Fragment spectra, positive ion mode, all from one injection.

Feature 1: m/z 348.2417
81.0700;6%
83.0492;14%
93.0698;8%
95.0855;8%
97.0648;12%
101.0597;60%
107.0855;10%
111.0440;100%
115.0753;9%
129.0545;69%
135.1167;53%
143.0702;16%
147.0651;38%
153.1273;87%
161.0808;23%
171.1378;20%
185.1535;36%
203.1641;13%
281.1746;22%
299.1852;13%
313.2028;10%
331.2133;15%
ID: Fragments with one fitting formula: 171.1378 C10H19O2+, 153.1273 C10H17O+, 147.0651 C6H11O4+, 143.0702 C7H11O3+, 135.1167 C10H15+, 129.0545 C6H9O3+, 115.0753 C6H11O2+, 111.0440 C6H7O2+, 107.0855 C8H11+, 101.0597 C5H9O2+, 97.0648 C6H9O+, 95.0855 C7H11+, 93.0698 C7H9+, 83.0492 C5H7O+, 81.0700 C6H9+. No formula scored well. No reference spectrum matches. Retention time: 5.7 min.

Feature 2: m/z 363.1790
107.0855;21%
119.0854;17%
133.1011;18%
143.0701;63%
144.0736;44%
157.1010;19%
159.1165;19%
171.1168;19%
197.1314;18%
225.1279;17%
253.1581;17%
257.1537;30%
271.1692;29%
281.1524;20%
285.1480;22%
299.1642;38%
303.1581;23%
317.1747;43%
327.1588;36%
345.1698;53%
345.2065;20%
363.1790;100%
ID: Tentative composition C20H27O6+. Retention time: 5.2 min.
Fragment ions: 363.1790 C20H27O6+ precursor; 345.1698 C20H25O5+; 327.1588 C20H23O4+; 317.1747 C19H25O4+; 303.1581 C18H23O4+; 299.1642 C19H23O3+; 285.1480 C18H21O3+; 271.1692 C18H23O2+; 257.1537 C17H21O2+; 253.1581 C18H21O+; 225.1279 C16H17O+; 171.1168 C13H15+; 159.1165 C12H15+; 157.1010 C12H13+; 143.0701 C7H11O3+; 133.1011 C10H13+; 119.0854 C9H11+; 107.0855 C8H11+

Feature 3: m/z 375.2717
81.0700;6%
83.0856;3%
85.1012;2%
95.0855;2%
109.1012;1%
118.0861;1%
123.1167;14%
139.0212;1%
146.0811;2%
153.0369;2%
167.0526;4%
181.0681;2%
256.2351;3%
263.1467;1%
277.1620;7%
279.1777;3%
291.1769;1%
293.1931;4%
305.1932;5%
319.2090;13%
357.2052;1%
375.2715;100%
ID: Losses from the precursor: C4H8 to 319.2090. Fragments with one fitting formula: 146.0811 C6H12NO3+, 123.1167 C9H15+, 118.0861 C5H12NO2+, 109.1012 C8H13+, 95.0855 C7H11+, 85.1012 C6H13+, 83.0856 C6H11+, 81.0700 C6H9+. No formula scored well. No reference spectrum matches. Retention time: 5.7 min.

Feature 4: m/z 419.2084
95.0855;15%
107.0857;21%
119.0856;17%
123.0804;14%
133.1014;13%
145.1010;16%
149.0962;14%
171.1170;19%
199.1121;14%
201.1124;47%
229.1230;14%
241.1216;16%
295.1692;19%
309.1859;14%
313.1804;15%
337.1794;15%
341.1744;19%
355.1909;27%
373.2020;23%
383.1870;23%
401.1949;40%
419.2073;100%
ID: Losses from the precursor: 2 H2O to 383.1870. Fragments with one fitting formula: 171.1170 C13H15+, 149.0962 C10H13O+, 145.1010 C11H13+, 133.1014 C10H13+, 123.0804 C8H11O+, 119.0856 C9H11+, 107.0857 C8H11+, 95.0855 C7H11+. No formula scored well. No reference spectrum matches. Retention time: 5.0 min.

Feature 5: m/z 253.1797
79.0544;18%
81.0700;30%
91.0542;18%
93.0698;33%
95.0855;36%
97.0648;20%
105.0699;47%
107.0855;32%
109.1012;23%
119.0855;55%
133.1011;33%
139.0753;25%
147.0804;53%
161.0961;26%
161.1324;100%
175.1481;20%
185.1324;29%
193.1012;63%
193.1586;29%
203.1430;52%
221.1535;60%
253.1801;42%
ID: Ion C15H25O3+, likely [M+H]+ of C15H24O3; structure open. Retention time: 5.9 min.
Fragment ions: 253.1801 C15H25O3+ precursor; 221.1535 C14H21O2+; 203.1430 C14H19O+; 193.1586 C13H21O+; 185.1324 C14H17+; 175.1481 C13H19+; 161.1324 C12H17+; 139.0753 C8H11O2+; 133.1011 C10H13+; 119.0855 C9H11+; 109.1012 C8H13+; 107.0855 C8H11+; 105.0699 C8H9+; 97.0648 C6H9O+; 95.0855 C7H11+; 93.0698 C7H9+; 91.0542 C7H7+; 81.0700 C6H9+; 79.0544 C6H7+

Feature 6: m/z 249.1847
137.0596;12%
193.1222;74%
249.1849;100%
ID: [M+H]+ of C16H24O2, probably 3',5'-Bis(tert-butyl)-4'-hydroxyacetophenone, CC(=O)c1cc(C(C)(C)C)c(O)c(C(C)(C)C)c1. Retention time: 5.9 min.
Chance of each structure for C16H24O2 [M+H]+: 3',5'-Bis(tert-butyl)-4'-hydroxyacetophenone, CC(=O)c1cc(C(C)(C)C)c(O)c(C(C)(C)C)c1, p=0.86; 1-(3,5-dibutyl-4-hydroxyphenyl)ethanone, CCCCc1cc(C(C)=O)cc(CCCC)c1O, p=0.04; none of these, p=0.10
Fragment ions: 249.1849 C16H25O2+ precursor; 193.1222 C12H17O2+ from *c1cc(C(C)=O)cc(C(C)(C)C)c1O; 137.0596 C8H9O2+

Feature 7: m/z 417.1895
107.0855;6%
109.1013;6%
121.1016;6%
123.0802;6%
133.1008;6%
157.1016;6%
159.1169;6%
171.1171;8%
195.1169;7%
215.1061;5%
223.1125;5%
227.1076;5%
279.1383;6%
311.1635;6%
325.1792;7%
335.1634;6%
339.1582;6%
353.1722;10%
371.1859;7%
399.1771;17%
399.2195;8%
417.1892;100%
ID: Tentative composition C23H29O7+. Retention time: 5.0 min.
Fragment ions: 417.1892 C23H29O7+ precursor; 371.1859 C22H27O5+; 339.1582 C21H23O4+; 335.1634 C22H23O3+; 325.1792 C21H25O3+; 311.1635 C20H23O3+; 279.1383 C19H19O2+; 227.1076 C15H15O2+; 223.1125 C16H15O+; 215.1061 C14H15O2+; 195.1169 C15H15+; 171.1171 C13H15+; 159.1169 C12H15+; 157.1016 C12H13+; 133.1008 C10H13+; 123.0802 C8H11O+; 121.1016 C9H13+; 109.1013 C8H13+; 107.0855 C8H11+

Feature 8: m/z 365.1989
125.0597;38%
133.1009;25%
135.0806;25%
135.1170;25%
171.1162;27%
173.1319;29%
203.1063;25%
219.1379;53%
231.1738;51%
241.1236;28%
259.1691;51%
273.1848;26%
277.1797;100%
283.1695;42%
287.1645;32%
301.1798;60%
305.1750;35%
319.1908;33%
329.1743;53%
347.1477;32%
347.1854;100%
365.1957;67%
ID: Fragments with one fitting formula: 173.1319 C13H17+, 171.1162 C13H15+, 135.1170 C10H15+, 135.0806 C9H11O+, 133.1009 C10H13+, 125.0597 C7H9O2+. No formula scored well. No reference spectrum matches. Retention time: 4.9 min.

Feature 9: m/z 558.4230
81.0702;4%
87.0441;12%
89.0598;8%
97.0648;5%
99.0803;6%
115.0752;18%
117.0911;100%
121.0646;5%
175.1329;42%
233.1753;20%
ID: Tentatively PPG (9), CC(O)COC(C)COC(C)COC(C)COC(C)COC(C)COC(C)COC(C)COC(C)CO (C27H56O10, [M+NH4]+). Class: Organooxygen compounds. Retention time: 5.3 min.
Chance of each structure for C27H56O10 [M+NH4]+: PPG (9), CC(O)COC(C)COC(C)COC(C)COC(C)COC(C)COC(C)COC(C)COC(C)CO, p=0.64; none of these, p=0.36
Fragment ions: 233.1753 C12H25O4+; 175.1329 C9H19O3+; 121.0646 C8H9O+; 117.0911 C6H13O2+; 115.0752 C6H11O2+; 99.0803 C6H11O+; 97.0648 C6H9O+; 89.0598 C4H9O2+; 87.0441 C4H7O2+; 81.0702 C6H9+

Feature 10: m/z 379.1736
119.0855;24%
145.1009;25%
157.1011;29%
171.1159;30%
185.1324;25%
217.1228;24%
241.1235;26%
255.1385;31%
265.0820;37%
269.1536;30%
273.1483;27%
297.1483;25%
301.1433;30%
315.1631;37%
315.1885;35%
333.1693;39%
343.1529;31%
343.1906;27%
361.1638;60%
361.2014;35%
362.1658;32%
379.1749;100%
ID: Ion C20H27O7+, likely [M+H]+ of C20H26O7; structure open. Retention time: 4.9 min.
Fragment ions: 379.1749 C20H27O7+ precursor; 361.1638 C20H25O6+; 343.1529 C20H23O5+; 333.1693 C19H25O5+; 301.1433 C18H21O4+; 297.1483 C19H21O3+; 273.1483 C17H21O3+; 269.1536 C18H21O2+; 255.1385 C17H19O2+; 217.1228 C14H17O2+; 185.1324 C14H17+; 171.1159 C13H15+; 157.1011 C12H13+; 145.1009 C11H13+; 119.0855 C9H11+

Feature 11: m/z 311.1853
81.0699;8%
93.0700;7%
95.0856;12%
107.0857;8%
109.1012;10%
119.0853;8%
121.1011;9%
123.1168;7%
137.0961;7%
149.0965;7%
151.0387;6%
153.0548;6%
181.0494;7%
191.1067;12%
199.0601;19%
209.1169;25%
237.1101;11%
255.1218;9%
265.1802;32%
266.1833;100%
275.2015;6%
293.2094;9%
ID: Composition C17H27O5+; not identified further. A better scan would help confirm this. Retention time: 5.7 min.

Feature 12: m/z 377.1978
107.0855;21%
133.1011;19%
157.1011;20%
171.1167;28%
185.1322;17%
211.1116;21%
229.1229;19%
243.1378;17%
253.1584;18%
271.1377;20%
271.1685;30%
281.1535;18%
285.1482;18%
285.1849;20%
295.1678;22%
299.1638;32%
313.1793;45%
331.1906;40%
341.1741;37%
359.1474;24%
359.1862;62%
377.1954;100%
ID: Tentative formulas, best first: C22H25N4O2+ 0.50. The first would be C22H24N4O2 as [M+H]+. Assuming C22H25N4O2+: peaks explained: 359.1862 C22H23N4O+, 331.1906 C21H23N4+, 281.1535 C19H21O2+, 271.1685 C18H23O2+, 253.1584 C18H21O+, 243.1378 C16H19O2+, 229.1229 C15H17O2+, 211.1116 C15H15O+, 185.1322 C14H17+, 171.1167 C13H15+, 157.1011 C12H13+, 133.1011 C10H13+, 107.0855 C8H11+. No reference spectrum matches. Retention time: 5.1 min.

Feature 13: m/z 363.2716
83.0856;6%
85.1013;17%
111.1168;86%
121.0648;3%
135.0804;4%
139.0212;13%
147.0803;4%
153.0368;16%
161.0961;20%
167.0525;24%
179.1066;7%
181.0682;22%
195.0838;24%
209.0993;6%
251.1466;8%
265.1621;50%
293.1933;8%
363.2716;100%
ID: Tentative composition C23H39OS+. Retention time: 5.6 min.
Fragment ions: 363.2716 C23H39OS+ precursor; 293.1933 C18H29OS+; 265.1621 C16H25OS+; 251.1466 C15H23OS+; 209.0993 C12H17OS+; 195.0838 C11H15OS+; 181.0682 C10H13OS+; 167.0525 C9H11OS+; 161.0961 C11H13O+; 153.0368 C8H9OS+; 147.0803 C10H11O+; 139.0212 C7H7OS+; 135.0804 C9H11O+; 121.0648 C8H9O+; 111.1168 C8H15+; 85.1013 C6H13+; 83.0856 C6H11+

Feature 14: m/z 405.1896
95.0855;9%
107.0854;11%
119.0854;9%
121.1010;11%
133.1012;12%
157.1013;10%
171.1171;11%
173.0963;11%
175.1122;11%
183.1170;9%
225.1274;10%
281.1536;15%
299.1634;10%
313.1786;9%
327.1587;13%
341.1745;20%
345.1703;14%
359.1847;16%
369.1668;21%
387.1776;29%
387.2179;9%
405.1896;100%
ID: Ion C22H29O7+, likely [M+H]+ of C22H28O7; structure open. Retention time: 4.9 min.
Fragment ions: 405.1896 C22H29O7+ precursor; 359.1847 C21H27O5+; 345.1703 C20H25O5+; 341.1745 C21H25O4+; 327.1587 C20H23O4+; 299.1634 C19H23O3+; 281.1536 C19H21O2+; 225.1274 C16H17O+; 183.1170 C14H15+; 175.1122 C12H15O+; 173.0963 C12H13O+; 171.1171 C13H15+; 157.1013 C12H13+; 133.1012 C10H13+; 121.1010 C9H13+; 119.0854 C9H11+; 107.0854 C8H11+; 95.0855 C7H11+

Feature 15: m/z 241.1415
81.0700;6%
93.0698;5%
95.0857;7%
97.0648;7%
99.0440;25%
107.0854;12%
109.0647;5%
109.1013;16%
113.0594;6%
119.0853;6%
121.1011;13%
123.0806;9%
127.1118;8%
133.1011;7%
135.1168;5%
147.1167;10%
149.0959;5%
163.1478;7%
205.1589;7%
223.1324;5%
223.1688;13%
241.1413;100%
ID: Tentative composition C11H22NaO4+. Retention time: 5.0 min.
Fragment ions: 241.1413 C11H22NaO4+ precursor; 149.0959 C10H13O+; 147.1167 C11H15+; 135.1168 C10H15+; 133.1011 C10H13+; 127.1118 C8H15O+; 123.0806 C8H11O+; 121.1011 C9H13+; 119.0853 C9H11+; 113.0594 C6H9O2+; 109.1013 C8H13+; 109.0647 C7H9O+; 107.0854 C8H11+; 99.0440 C5H7O2+; 97.0648 C6H9O+; 95.0857 C7H11+; 93.0698 C7H9+; 81.0700 C6H9+

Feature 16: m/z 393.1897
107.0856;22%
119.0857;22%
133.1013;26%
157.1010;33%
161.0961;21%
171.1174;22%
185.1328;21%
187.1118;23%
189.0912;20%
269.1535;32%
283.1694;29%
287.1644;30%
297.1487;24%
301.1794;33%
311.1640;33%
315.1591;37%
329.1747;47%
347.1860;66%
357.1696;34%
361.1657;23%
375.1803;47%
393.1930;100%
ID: Ion C21H29O7+, likely [M+H]+ of C21H28O7; structure open. Retention time: 5.0 min.
Fragment ions: 393.1930 C21H29O7+ precursor; 375.1803 C21H27O6+; 361.1657 C20H25O6+; 357.1696 C21H25O5+; 347.1860 C20H27O5+; 329.1747 C20H25O4+; 315.1591 C19H23O4+; 311.1640 C20H23O3+; 301.1794 C19H25O3+; 297.1487 C19H21O3+; 287.1644 C18H23O3+; 283.1694 C19H23O2+; 269.1535 C18H21O2+; 189.0912 C12H13O2+; 187.1118 C13H15O+; 185.1328 C14H17+; 171.1174 C13H15+; 161.0961 C11H13O+; 157.1010 C12H13+; 133.1013 C10H13+; 119.0857 C9H11+; 107.0856 C8H11+

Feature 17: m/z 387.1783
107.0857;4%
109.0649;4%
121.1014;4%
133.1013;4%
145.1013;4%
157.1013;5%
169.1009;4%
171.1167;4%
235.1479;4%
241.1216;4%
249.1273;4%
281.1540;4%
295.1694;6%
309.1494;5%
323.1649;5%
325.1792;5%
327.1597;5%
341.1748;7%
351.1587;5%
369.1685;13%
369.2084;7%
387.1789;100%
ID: Losses from the precursor: H2O to 369.1685, C6H10O4 to 241.1216. Fragments with one fitting formula: 171.1167 C13H15+, 169.1009 C13H13+, 157.1013 C12H13+, 145.1013 C11H13+, 133.1013 C10H13+, 121.1014 C9H13+, 109.0649 C7H9O+, 107.0857 C8H11+. No formula scored well. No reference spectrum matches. Retention time: 5.0 min.

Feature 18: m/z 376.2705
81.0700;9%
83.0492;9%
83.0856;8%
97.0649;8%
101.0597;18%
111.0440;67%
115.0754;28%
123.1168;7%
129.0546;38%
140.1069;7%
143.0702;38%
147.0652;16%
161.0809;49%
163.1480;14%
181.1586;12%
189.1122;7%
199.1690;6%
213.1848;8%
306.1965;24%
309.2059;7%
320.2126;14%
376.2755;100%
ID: Fragments with one fitting formula: 163.1480 C12H19+, 161.0809 C7H13O4+, 147.0652 C6H11O4+, 143.0702 C7H11O3+, 140.1069 C8H14NO+, 129.0546 C6H9O3+, 123.1168 C9H15+, 115.0754 C6H11O2+, 111.0440 C6H7O2+, 101.0597 C5H9O2+, 97.0649 C6H9O+, 83.0856 C6H11+, 83.0492 C5H7O+, 81.0700 C6H9+. Tentative formulas, best first: C19H38NO6+ 0.36. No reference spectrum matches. Retention time: 5.9 min.

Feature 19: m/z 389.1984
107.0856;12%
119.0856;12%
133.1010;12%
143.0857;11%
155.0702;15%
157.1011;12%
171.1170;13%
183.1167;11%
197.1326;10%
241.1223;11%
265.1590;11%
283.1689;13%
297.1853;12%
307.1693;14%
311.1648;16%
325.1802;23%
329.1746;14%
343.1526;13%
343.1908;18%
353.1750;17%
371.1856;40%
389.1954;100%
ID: Fragments with one fitting formula: 171.1170 C13H15+, 157.1011 C12H13+, 155.0702 C8H11O3+, 143.0857 C11H11+, 133.1010 C10H13+, 119.0856 C9H11+, 107.0856 C8H11+. No formula scored well. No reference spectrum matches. Retention time: 4.9 min.

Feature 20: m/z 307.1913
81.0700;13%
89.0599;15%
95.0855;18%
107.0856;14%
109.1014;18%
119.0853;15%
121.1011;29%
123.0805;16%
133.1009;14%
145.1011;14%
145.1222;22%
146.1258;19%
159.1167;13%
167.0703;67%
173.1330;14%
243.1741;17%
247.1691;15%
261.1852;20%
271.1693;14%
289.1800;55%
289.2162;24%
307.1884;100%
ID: Losses from the precursor: H2O to 289.1800, 2 H2O to 271.1693, CH2O2 to 261.1852. Tentative formulas, best first: C18H27O4+ 0.83. Assuming C18H27O4+: assigned ions: 289.1800 C18H25O3+, 271.1693 C18H23O2+, 261.1852 C17H25O2+, 247.1691 C16H23O2+, 243.1741 C17H23O+, 173.1330 C13H17+, 167.0703 C9H11O3+, 159.1167 C12H15+, 145.1222 C8H17O2+, 145.1011 C11H13+, 133.1009 C10H13+, 123.0805 C8H11O+, 121.1011 C9H13+, 119.0853 C9H11+, 109.1014 C8H13+, 107.0856 C8H11+, 95.0855 C7H11+, 81.0700 C6H9+. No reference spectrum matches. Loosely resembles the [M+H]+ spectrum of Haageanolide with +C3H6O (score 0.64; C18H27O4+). Retention time: 5.7 min.

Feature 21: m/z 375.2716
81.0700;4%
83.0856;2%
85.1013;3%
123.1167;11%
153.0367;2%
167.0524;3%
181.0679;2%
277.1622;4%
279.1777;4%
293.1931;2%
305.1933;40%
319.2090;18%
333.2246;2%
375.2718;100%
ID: Losses from the precursor: C4H8 to 319.2090. Fragments with one fitting formula: 123.1167 C9H15+, 85.1013 C6H13+, 81.0700 C6H9+. Tentative formulas, best first: C24H39OS+ 0.41. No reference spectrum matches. Retention time: 5.8 min.

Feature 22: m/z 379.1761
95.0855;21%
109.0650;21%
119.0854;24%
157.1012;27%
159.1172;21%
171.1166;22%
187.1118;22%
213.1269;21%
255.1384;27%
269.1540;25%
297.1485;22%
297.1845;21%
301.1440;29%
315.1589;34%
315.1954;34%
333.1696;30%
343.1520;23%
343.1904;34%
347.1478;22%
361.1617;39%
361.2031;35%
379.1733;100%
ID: Ion C20H27O7+, likely [M+H]+ of C20H26O7; structure open. Retention time: 5.0 min.
Fragment ions: 379.1733 C20H27O7+ precursor; 347.1478 C19H23O6+; 333.1696 C19H25O5+; 315.1589 C19H23O4+; 301.1440 C18H21O4+; 297.1485 C19H21O3+; 269.1540 C18H21O2+; 255.1384 C17H19O2+; 213.1269 C15H17O+; 187.1118 C13H15O+; 171.1166 C13H15+; 159.1172 C12H15+; 157.1012 C12H13+; 119.0854 C9H11+; 109.0650 C7H9O+; 95.0855 C7H11+

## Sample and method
Source given for the study: environmental samples
Acquired on: Q Exactive
Preparation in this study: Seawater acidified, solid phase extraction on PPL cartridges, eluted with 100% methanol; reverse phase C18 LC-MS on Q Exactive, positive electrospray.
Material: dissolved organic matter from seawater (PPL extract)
Extract: solid phase extraction (PPL), methanol
Method: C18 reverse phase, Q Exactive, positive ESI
Study: Lab ETNP 2017 and 2018
Tags: DOM, marine metabolomes
